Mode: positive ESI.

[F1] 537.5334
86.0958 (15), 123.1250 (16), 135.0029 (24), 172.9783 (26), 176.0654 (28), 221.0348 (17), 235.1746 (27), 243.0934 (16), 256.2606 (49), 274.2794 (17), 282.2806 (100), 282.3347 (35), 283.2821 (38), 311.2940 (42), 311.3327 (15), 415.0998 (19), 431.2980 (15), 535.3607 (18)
Tentative composition C34H69N2O2+. Much of the strong signal is not assigned to this ion. Eluted at 11.3 min.

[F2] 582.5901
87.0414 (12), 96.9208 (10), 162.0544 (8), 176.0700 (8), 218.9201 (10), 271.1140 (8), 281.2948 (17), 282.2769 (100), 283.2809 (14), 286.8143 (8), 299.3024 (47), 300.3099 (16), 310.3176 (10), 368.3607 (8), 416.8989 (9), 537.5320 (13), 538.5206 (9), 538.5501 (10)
Tentative composition C36H76N3O2+. This ion alone may not settle the call. Confidence 0.84. Eluted at 10.6 min.
Peak assignments: 281.2948 C18H37N2+ | 282.2769 C18H36NO+ | 299.3024 C18H39N2O+ | 368.3607 C22H46N3O+ | 537.5320 C34H69N2O2+ | 538.5501 C35H72NO2+

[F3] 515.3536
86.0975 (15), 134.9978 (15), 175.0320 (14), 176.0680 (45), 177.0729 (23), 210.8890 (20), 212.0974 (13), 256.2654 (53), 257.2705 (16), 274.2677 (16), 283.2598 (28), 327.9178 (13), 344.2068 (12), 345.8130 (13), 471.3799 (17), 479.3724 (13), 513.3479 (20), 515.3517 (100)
Losses from the precursor: HCl to 479.3724. Small ions: 86.0975 C5H12N+. No confident formula. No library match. Eluted at 11.5 min.

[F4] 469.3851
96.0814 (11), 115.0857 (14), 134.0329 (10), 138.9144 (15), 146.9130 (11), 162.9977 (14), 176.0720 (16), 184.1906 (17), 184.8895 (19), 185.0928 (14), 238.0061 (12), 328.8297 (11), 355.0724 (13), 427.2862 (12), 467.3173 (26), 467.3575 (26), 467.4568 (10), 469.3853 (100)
Small ions: 115.0857 C5H11N2O+, 96.0814 C6H10N+. No confident formula. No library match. Eluted at 10.1 min.

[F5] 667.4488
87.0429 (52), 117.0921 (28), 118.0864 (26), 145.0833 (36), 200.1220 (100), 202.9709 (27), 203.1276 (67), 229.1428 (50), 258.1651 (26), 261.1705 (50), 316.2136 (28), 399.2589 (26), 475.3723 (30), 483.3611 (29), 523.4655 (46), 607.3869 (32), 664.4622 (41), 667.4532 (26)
Small ions: 118.0864 C5H12NO2+, 87.0429 C4H7O2+. No confident formula. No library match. Eluted at 9.6 min.

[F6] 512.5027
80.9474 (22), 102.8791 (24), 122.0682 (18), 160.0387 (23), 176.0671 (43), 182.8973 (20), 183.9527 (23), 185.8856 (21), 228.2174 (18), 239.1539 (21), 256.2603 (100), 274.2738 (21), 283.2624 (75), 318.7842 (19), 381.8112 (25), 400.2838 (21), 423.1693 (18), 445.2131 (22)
Tentative composition C32H66NO3+. Much of the strong signal is not assigned to this ion. Eluted at 12.1 min.

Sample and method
Mass spectrometer: maXis
Run type: blank
Study: CF Strains Todd Hewitt Agar
